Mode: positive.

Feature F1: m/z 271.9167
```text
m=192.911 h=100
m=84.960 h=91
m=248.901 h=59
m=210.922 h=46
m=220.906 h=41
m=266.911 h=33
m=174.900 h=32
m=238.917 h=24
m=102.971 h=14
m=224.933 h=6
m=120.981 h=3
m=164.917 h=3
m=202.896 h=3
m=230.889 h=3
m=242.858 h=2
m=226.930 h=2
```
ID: Reads as inorganic or metal-containing ion. Confidence 0.80. Eluted at 620 s.

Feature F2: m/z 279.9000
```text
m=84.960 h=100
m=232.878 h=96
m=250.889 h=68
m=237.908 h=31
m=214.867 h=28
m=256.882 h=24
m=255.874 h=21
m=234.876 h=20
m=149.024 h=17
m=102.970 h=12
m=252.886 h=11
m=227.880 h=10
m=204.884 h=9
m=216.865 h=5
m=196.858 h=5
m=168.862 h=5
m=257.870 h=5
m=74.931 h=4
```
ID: Reads as inorganic or metal-containing ion. Confidence 0.80. Eluted at 621 s.

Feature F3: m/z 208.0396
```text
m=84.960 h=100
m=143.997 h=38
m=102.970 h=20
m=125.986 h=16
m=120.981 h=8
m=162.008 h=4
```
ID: Reads as calcium adduct ion (CaC7H10N3O2+). Confidence 0.80. Eluted at 622 s.

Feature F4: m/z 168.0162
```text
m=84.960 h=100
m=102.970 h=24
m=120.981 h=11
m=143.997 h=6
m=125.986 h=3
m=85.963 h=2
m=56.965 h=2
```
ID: Reads as inorganic or metal-containing ion. Confidence 0.80. Eluted at 623 s.

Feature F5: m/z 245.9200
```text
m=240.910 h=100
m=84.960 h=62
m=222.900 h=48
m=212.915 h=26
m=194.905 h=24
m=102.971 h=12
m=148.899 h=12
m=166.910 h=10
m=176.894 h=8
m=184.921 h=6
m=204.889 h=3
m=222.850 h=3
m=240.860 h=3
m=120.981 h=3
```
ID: Reads as inorganic or metal-containing ion. Confidence 0.80. Eluted at 623 s.

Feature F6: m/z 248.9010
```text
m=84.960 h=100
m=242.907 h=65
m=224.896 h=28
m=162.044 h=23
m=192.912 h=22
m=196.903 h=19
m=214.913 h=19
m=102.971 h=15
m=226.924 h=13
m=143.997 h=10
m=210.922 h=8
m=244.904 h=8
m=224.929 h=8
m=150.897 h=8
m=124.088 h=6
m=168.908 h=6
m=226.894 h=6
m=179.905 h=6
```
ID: Reads as inorganic or metal-containing ion. Confidence 0.80. Eluted at 623 s.

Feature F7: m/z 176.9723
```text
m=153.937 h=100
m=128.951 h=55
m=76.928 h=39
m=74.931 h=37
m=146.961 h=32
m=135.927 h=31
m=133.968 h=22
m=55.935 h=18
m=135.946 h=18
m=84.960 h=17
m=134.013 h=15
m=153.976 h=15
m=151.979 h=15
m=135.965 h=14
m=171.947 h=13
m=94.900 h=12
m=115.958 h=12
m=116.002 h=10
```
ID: Reads as inorganic or metal-containing ion. Confidence 0.80. Eluted at 623 s.

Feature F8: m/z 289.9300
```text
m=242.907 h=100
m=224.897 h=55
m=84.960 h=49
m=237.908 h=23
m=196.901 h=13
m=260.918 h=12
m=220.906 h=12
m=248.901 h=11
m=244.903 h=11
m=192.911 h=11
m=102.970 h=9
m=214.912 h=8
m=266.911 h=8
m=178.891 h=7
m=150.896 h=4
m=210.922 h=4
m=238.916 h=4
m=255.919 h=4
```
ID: Reads as inorganic or metal-containing ion. Confidence 0.80. Eluted at 624 s.

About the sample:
Instrument: Q Exactive
Sample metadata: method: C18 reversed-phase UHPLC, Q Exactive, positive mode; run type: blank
Project: EMP 500 Metabolomics
Accession: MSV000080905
